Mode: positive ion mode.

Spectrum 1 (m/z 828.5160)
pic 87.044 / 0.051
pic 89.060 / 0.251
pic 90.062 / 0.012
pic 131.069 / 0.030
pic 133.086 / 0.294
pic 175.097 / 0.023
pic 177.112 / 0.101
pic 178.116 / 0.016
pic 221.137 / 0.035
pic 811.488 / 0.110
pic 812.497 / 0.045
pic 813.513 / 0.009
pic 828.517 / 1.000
[M+NH4]+ of C36H74O19; best candidate, uncertain: OCCOCCOCCOCCOCCOCCOCCOCCOCCOCCOCCOCCOCCOCCOCCOCCOCCOCCO. Class: Organooxygen compounds. Estimated probability 0.66. Eluted at 194 s.
Peaks:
  m/z 87.044 C4H7O2+
  m/z 89.060 C4H9O2+
  m/z 131.069 C6H11O3+
  m/z 175.097 C8H15O4+
  m/z 221.137 C10H21O5+
  m/z 811.488 C36H75O19+
  m/z 828.517 C36H78NO19+ (precursor)
Ranked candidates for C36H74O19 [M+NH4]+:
  OCCOCCOCCOCCOCCOCCOCCOCCOCCOCCOCCOCCOCCOCCOCCOCCOCCOCCO: 0.66
  not listed: 0.34

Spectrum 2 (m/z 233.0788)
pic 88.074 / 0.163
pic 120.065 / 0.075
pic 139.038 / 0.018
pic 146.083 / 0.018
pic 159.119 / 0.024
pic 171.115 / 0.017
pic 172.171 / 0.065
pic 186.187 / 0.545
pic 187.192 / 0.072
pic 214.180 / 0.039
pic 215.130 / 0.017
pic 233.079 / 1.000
Tentative composition C11H14NaO4+. A better scan would help confirm this. Eluted at 196 s.

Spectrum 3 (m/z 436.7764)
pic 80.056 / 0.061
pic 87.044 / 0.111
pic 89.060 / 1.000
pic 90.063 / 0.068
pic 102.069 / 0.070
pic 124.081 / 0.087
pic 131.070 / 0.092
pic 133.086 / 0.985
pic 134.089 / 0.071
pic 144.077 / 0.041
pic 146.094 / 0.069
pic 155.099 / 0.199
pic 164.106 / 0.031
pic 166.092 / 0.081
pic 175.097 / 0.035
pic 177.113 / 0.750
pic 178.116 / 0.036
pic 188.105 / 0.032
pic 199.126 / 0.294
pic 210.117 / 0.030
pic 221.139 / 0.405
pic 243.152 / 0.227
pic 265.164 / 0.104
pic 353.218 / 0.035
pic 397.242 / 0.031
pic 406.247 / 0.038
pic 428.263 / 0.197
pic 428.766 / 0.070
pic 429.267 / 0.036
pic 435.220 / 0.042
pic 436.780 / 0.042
Low-mass fragments fit 89.060 C4H9O2+, 87.044 C4H7O2+. Possible markers: 89.060 (polyethylene glycol unit). Eluted at 197 s.

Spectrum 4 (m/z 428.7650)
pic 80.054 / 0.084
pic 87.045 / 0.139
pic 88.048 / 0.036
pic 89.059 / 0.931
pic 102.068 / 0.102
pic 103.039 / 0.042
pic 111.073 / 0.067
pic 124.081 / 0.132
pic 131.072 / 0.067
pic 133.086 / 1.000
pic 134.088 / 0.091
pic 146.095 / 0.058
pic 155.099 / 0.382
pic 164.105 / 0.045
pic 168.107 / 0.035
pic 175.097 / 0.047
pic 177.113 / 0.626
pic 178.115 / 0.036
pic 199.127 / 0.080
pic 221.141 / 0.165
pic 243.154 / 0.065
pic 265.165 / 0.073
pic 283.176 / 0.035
Low-mass fragments fit 89.059 C4H9O2+, 87.045 C4H7O2+. Possible markers: 89.059 (polyethylene glycol unit). Eluted at 197 s.

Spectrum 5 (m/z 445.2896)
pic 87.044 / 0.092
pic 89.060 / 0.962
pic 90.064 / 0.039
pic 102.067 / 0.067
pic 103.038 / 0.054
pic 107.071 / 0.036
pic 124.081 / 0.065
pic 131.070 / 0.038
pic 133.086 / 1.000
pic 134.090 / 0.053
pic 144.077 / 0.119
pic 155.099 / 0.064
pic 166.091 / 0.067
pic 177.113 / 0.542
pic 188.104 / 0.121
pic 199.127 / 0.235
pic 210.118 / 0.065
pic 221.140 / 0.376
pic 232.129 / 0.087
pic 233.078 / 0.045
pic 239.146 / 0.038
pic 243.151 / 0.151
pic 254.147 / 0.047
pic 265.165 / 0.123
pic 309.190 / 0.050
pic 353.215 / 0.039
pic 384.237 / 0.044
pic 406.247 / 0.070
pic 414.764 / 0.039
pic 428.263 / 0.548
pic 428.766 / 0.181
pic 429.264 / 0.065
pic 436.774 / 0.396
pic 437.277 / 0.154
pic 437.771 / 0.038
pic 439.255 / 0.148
Mass differences fit NH3 to 428.263. Low-mass fragments fit 103.038 C4H7O3+, 89.060 C4H9O2+, 87.044 C4H7O2+. Possible markers: 89.060 (polyethylene glycol unit). Eluted at 198 s.

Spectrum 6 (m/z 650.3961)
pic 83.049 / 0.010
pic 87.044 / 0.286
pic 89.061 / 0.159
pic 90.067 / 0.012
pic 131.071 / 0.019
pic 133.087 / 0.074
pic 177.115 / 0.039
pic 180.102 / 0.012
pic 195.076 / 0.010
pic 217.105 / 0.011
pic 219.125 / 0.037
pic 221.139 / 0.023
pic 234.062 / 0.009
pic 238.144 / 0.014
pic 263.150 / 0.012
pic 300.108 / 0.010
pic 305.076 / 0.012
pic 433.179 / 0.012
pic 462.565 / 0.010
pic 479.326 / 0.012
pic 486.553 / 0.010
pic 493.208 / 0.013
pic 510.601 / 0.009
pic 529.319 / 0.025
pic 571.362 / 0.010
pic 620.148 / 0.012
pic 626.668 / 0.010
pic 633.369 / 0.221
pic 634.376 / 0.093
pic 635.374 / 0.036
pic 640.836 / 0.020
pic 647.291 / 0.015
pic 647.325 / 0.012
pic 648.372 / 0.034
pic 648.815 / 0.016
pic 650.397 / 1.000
Ion C28H60NO15+, likely [M+NH4]+ of C28H56O15; structure open. Estimated probability 0.88. Eluted at 198 s.
Peaks:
  m/z 87.044 C4H7O2+
  m/z 131.071 C6H11O3+
  m/z 180.102 C10H14NO2+
  m/z 219.125 C13H17NO2+•
  m/z 221.139 C10H21O5+
  m/z 238.144 C13H20NO3+
  m/z 263.150 C12H23O6+
  m/z 529.319 C24H49O12+
  m/z 633.369 C28H57O15+
  m/z 650.397 C28H60NO15+ (precursor)
Ranked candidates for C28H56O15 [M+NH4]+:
  CC(=O)OCCOCCOCCOCCOCCOCCOCCOCCOCCOCCOCCOCCOCCO: 0.37
  COC(=O)CCOCCOCCOCCOCCOCCOCCOCCOCCOCCOCCOCCOCCO: 0.08
  not listed: 0.55

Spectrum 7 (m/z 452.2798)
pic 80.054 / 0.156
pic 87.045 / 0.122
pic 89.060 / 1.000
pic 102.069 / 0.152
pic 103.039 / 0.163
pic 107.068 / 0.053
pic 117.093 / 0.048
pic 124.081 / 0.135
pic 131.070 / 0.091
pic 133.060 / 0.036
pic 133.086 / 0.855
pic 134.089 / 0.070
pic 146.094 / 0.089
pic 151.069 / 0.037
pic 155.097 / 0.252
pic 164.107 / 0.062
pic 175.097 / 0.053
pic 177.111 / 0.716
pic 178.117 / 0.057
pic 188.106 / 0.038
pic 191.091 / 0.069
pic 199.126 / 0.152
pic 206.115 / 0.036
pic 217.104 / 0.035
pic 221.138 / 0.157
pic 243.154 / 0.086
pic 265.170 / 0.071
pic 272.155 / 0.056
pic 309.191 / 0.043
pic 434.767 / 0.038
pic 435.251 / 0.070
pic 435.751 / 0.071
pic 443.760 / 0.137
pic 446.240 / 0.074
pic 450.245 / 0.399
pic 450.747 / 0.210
Low-mass fragments fit 164.107 C10H14NO+, 103.039 C4H7O3+, 89.060 C4H9O2+. Possible markers: 89.060 (polyethylene glycol unit). Eluted at 199 s.

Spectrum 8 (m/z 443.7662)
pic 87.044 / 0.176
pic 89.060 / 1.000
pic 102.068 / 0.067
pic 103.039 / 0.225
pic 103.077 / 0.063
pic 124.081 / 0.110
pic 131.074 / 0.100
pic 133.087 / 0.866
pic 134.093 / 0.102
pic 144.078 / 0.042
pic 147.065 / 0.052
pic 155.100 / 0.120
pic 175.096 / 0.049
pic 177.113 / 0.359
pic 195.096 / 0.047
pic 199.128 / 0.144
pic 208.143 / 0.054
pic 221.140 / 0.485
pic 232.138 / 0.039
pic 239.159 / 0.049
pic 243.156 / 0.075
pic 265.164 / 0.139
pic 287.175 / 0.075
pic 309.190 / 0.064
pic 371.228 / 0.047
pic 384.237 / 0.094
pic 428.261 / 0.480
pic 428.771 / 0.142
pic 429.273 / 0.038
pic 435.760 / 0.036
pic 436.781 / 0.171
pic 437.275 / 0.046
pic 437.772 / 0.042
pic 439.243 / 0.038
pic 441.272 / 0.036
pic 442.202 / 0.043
Low-mass fragments fit 103.039 C4H7O3+, 89.060 C4H9O2+, 87.044 C4H7O2+. Possible markers: 89.060 (polyethylene glycol unit). Eluted at 199 s.

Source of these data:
Sample origin: Homo sapiens
Instrument: maXis
Study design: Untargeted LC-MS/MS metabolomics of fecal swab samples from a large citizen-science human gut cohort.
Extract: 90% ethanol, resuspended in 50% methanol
Material: feces
Clinical group: unhealthy (not otherwise specified)
Project: AmericanGut3K dataset
Keywords: Fecal
Repository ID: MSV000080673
